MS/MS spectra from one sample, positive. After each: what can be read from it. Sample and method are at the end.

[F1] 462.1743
421.100 4
420.097 8
379.053 3
378.050 7
262.079 6
261.075 69 C14H13O5+
243.065 10 C14H11O4+
235.096 10 C13H15O4+
233.080 5 C13H13O4+
218.089 3
217.085 34 C13H13O3+
215.070 3
202.180 33
185.100 5
184.096 100 C9H14NO3+
167.070 6 C9H11O3+
139.075 9 C8H11O2+
125.059 4
102.091 5 C5H12NO+
Result: Likely formula C23H27NO9 ([M+H]+, ion C23H28NO9+). Estimated probability 0.81. Retention 3.5 min.

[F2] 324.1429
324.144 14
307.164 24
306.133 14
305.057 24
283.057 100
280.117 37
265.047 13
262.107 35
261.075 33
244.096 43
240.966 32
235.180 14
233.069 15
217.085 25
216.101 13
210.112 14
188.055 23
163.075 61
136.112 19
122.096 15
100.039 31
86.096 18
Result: Likely metal adduct ion. Estimated probability 0.63. Retention 3.5 min.

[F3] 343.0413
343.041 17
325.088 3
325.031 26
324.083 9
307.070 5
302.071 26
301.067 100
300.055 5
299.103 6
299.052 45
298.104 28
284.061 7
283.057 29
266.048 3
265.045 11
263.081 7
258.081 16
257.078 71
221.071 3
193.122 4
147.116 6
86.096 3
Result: Likely formula C15H12O8 ([M+Na]+, ion C15H12NaO8+). Some main peaks are unassigned, so the spectrum may be mixed. Retention 3.5 min.

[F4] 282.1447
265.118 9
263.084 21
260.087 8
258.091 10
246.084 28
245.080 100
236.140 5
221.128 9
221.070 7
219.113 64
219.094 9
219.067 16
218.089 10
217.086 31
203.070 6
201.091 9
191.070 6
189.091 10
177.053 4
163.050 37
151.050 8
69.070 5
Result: Best ion formula, uncertain: C13H20N3O4+. This scan alone may not settle the call. Some main peaks are unassigned, so the spectrum may be mixed. Retention 3.6 min.

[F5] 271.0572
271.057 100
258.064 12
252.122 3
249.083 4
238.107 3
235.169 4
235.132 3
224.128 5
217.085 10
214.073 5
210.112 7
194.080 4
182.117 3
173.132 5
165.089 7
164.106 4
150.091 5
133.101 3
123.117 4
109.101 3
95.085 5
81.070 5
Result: Fragments with one fitting formula: 81.070 C6H9+. Formula: undetermined. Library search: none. Retention 3.5 min.

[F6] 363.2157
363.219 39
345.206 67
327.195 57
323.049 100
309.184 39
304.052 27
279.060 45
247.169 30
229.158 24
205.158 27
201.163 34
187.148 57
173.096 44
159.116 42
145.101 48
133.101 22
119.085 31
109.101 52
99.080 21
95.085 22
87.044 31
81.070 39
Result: Precursor loses H2O to 345.206, 2 H2O to 327.195, 3 H2O to 309.184, C6H10O5 to 201.163. Fragments with one fitting formula: 159.116 C12H15+, 145.101 C11H13+, 133.101 C10H13+, 119.085 C9H11+, 109.101 C8H13+, 99.080 C6H11O+, 95.085 C7H11+, 87.044 C4H7O2+, 81.070 C6H9+. Formula: undetermined. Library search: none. Retention 3.5 min.

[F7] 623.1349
346.060 7
345.057 95 C15H14NaO8+
327.046 7 C15H12NaO7+
302.071 15
301.067 100 C14H14NaO6+
283.057 18 C14H12NaO5+
258.081 7
257.078 44 C13H14NaO4+
Result: Best ion formula, uncertain: C29H28NaO14+. Another ion of the same compound would help confirm this. Estimated probability 0.75. Retention 3.5 min.

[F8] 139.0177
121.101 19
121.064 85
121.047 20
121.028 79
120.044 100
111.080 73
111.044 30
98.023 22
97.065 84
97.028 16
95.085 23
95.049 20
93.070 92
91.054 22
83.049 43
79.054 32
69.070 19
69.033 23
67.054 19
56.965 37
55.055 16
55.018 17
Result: Fragments with one fitting formula: 55.055 C4H7+. Formula: undetermined. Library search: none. Retention 3.5 min.

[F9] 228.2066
210.118 18
209.117 19
201.054 12
200.046 10
199.975 11
196.096 7
193.123 8
183.149 87 C10H19N2O+ (C2H7N lost)
168.101 7
168.073 43
167.070 21
158.059 8
156.138 76 C9H18NO+ (C3H8N2 lost)
139.039 7
109.101 17 C8H13+ (C4H13N3O lost)
95.086 7 C7H11+ (C5H15N3O lost)
86.096 13 C5H12N+ (C7H14N2O lost)
83.049 6 C5H7O+ (C7H19N3 lost)
72.081 100 C4H10N+ (C8H16N2O lost)
69.070 7 C5H9+ (C7H17N3O lost)
67.054 11 C5H7+ (C7H19N3O lost)
57.070 6 C4H9+ (C8H17N3O lost)
Result: Ion formula C12H26N3O+; adduct and structure open. This scan alone may not settle the call. Estimated probability 0.94. Retention 3.6 min.

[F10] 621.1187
343.041 12 C15H12NaO8+
325.031 4
302.071 7
301.067 100 C14H14NaO6+
299.052 9 C14H12NaO6+
283.057 20 C14H12NaO5+
258.081 3
257.078 49 C13H14NaO4+
Result: Best ion formula, uncertain: C29H26NaO14+. Another ion of the same compound would help confirm this. Estimated probability 0.54. Retention 3.5 min.

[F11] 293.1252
293.126 100 C16H18N2NaO2+ precursor
275.091 7
257.080 7
247.060 1
243.065 1
237.059 2
236.055 25 C12H9N2NaO2+•
233.080 1
231.065 1
229.085 2
219.065 1
215.069 1
191.070 3 C12H10NNa+•
103.039 1
Result: [M+Na]+ of C16H18N2O2; best candidate, uncertain: Quinolactacin A, CCC(C)C1N=C(O)c2c1n(C)c1ccccc1c2=O. Likely class: Quinolines and derivatives. Estimated probability 0.63. Retention 3.5 min.
Chance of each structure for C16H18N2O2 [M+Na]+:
- Quinolactacin A, CCC(C)C1N=C(O)c2c1n(C)c1ccccc1c2=O (63%)
- Quinolactacin E, CC(C)CC1NC(=O)c2c1n(C)c1ccccc1c2=O (5%)
- other (32%)

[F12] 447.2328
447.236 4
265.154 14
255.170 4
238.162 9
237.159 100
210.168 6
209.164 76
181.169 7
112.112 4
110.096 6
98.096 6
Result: Ranked ion formulas (unconfirmed): C20H35N2O9+, score 0.75. Under C20H35N2O9+: peaks explained: 265.154 C14H21N2O3+, 255.170 C13H23N2O3+, 237.159 C13H21N2O2+, 209.164 C12H21N2O+, 181.169 C11H21N2+, 110.096 C7H12N+, 98.096 C6H12N+. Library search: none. Retention 3.5 min.

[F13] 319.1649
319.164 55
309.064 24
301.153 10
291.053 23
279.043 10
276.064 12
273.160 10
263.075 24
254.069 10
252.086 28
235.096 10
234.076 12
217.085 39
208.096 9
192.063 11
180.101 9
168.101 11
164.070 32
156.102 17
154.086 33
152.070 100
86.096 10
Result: Precursor loses H2O to 301.153. Ranked ion formulas (unconfirmed): C17H23N2O4+, score 0.79. The first would be C17H22N2O4 as [M+H]+. Under C17H23N2O4+: peaks explained: 301.153 C17H21N2O3+, 273.160 C16H21N2O2+, 235.096 C13H15O4+, 234.076 C12H12NO4+, 217.085 C13H13O3+, 208.096 C11H14NO3+, 180.101 C10H14NO2+, 168.101 C9H14NO2+, 164.070 C9H10NO2+, 156.102 C8H14NO2+, 154.086 C8H12NO2+, 152.070 C8H10NO2+, 86.096 C5H12N+. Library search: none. Retention 3.5 min.

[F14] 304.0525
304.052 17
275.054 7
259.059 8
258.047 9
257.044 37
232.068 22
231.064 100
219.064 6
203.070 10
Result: Best ion formula, uncertain: C15H11O7+. The selected precursor is its M+1 isotope peak. Estimated probability 0.75. Retention 3.5 min.

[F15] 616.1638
321.060 11 C15H13O8+
304.052 7
303.049 100 C15H11O7+
279.086 12 C14H15O6+
277.070 9 C14H13O6+
262.078 5
261.075 75 C14H13O5+
259.060 3
257.044 8 C14H9O5+
243.065 10 C14H11O4+
235.096 11 C13H15O4+
233.080 3
231.065 17 C13H11O4+
217.085 27 C13H13O3+
Result: Likely formula C29H26O14 ([M+NH4]+, ion C29H30NO14+). This scan alone may not settle the call. Estimated probability 0.78. Retention 3.5 min.

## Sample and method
Organism or sample type: Alternaria
Instrument: Q Exactive
Study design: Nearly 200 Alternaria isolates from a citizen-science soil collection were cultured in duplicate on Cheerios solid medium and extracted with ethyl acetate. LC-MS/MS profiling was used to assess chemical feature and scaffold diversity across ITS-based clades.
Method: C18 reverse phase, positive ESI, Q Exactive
Extract: ethyl acetate
Material: fungal culture extract
Time: 3 weeks
Data set: Chemical and Genetic Fungal Diversity
MassIVE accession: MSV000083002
